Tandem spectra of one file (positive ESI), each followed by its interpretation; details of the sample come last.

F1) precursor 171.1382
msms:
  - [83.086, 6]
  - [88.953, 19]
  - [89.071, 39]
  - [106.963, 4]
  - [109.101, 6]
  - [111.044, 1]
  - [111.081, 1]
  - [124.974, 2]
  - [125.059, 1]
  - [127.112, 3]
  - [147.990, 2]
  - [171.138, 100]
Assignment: Likely formula C10H18O2 ([M+H]+, ion C10H19O2+). It comes off at 543 s.

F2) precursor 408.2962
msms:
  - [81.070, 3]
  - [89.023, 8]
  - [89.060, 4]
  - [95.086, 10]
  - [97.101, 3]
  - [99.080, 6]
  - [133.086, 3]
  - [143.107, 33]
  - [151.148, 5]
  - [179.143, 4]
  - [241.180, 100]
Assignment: Best ion formula, uncertain: C20H42NO7+. This ion alone may not settle the call. Some main peaks are unassigned, so the spectrum may be mixed. It comes off at 545 s.

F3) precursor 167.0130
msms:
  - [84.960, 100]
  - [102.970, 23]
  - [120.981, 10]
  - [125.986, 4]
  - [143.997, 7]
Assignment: Likely inorganic or metal-containing ion. It comes off at 548 s.

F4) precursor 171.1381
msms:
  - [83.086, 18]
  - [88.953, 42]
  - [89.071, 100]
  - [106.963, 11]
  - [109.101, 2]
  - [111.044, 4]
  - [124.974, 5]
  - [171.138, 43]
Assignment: Likely formula C10H18O2 ([M+H]+, ion C10H19O2+). It comes off at 548 s.

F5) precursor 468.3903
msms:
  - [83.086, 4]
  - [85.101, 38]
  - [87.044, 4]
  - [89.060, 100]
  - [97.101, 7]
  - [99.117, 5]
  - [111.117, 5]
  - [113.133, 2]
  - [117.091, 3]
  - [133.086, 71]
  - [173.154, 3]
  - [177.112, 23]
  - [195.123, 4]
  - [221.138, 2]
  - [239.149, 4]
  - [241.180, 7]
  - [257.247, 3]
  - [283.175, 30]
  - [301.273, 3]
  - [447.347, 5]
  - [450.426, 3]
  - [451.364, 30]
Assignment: Likely formula C24H50O7 ([M+NH4]+, ion C24H54NO7+). Class: Organooxygen compounds. It comes off at 635 s.
Structure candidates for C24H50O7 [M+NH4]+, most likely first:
- Hexaethylene glycol monododecyl ether, CCCCCCCCCCCCOCCOCCOCCOCCOCCOCCO, p=0.38
- CCCCCCCCCCC(C)OCCOCCOCCOCCOCCOCCO (in silico), p=0.05
- not listed, p=0.57
Peak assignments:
- m/z 83.086 C6H11+
- m/z 85.101 C6H13+
- m/z 87.044 C4H7O2+
- m/z 97.101 C7H13+
- m/z 99.117 C7H15+
- m/z 111.117 C8H15+
- m/z 241.180 C14H25O3+
- m/z 283.175 C12H27O7+
- m/z 451.364 C24H51O7+ loss of NH3

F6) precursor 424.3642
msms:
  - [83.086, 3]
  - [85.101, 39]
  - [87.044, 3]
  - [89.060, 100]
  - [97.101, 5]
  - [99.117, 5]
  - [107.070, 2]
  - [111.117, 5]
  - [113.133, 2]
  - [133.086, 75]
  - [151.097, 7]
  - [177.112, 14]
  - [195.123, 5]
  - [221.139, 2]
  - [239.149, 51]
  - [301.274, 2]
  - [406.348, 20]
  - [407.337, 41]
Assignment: Likely Laureth-5, CCCCCCCCCCCCOCCOCCOCCOCCOCCO or a close isomer (C22H46O6, [M+NH4]+). Class: Organooxygen compounds. It comes off at 636 s.
Structure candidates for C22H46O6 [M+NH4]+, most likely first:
- Laureth-5, CCCCCCCCCCCCOCCOCCOCCOCCOCCO, p=0.82
- not listed, p=0.18
Peak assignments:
- m/z 85.101 C6H13+
- m/z 97.101 C7H13+
- m/z 99.117 C7H15+
- m/z 111.117 C8H15+
- m/z 151.097 C6H15O4+
- m/z 195.123 C8H19O5+
- m/z 239.149 C10H23O6+
- m/z 407.337 C22H47O6+ loss of NH3

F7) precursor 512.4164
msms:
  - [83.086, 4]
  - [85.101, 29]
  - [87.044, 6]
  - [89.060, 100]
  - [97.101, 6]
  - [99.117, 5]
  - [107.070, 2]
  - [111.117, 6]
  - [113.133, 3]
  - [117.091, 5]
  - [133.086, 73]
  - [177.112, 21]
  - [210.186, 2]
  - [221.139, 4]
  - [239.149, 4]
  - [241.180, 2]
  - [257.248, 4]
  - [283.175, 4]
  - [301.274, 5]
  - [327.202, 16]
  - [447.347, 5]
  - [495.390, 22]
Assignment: Likely Dodecylheptaglycol, CCCCCCCCCCCCOCCOCCOCCOCCOCCOCCOCCO or a close isomer (C26H54O8, [M+NH4]+). Class: Organooxygen compounds. It comes off at 637 s.
Structure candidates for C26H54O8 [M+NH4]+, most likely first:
- Dodecylheptaglycol, CCCCCCCCCCCCOCCOCCOCCOCCOCCOCCOCCO, p=0.70
- not listed, p=0.30
Peak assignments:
- m/z 85.101 C6H13+
- m/z 87.044 C4H7O2+
- m/z 89.060 C4H9O2+
- m/z 97.101 C7H13+
- m/z 99.117 C7H15+
- m/z 111.117 C8H15+
- m/z 117.091 C6H13O2+
- m/z 221.139 C10H21O5+
- m/z 257.248 C16H33O2+
- m/z 327.202 C14H31O8+
- m/z 495.390 C26H55O8+ loss of NH3

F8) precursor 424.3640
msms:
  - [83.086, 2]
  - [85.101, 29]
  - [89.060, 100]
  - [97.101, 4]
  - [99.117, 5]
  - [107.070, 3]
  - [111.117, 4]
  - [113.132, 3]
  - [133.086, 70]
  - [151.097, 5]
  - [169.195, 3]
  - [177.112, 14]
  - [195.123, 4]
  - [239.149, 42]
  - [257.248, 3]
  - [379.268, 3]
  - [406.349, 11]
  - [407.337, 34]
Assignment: Likely Laureth-5, CCCCCCCCCCCCOCCOCCOCCOCCOCCO or a close isomer (C22H46O6, [M+NH4]+). Class: Organooxygen compounds. It comes off at 642 s.
Structure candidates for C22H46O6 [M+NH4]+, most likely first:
- Laureth-5, CCCCCCCCCCCCOCCOCCOCCOCCOCCO, p=0.82
- not listed, p=0.18
Peak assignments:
- m/z 85.101 C6H13+
- m/z 99.117 C7H15+
- m/z 151.097 C6H15O4+
- m/z 239.149 C10H23O6+
- m/z 407.337 C22H47O6+ loss of NH3

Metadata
Source given for the study: environmental samples
MS platform: Q Exactive
Setting: coral reef, Moorea
Material: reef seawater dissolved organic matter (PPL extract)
Extract: solid-phase extraction (PPL)
Title: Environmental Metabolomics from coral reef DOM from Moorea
